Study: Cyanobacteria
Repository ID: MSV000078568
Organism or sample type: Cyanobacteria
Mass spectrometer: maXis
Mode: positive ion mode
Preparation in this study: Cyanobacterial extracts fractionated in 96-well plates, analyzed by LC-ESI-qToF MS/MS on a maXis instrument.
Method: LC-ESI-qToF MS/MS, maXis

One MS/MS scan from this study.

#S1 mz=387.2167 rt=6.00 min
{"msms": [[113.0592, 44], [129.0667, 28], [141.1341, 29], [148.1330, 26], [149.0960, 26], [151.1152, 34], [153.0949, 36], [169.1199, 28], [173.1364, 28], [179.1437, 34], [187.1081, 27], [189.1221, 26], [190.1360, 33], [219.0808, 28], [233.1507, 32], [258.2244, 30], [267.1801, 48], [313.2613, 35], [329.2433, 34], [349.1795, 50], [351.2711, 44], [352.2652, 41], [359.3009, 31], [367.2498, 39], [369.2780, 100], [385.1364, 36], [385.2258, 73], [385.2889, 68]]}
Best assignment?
Ion formula probably C23H31O5+.
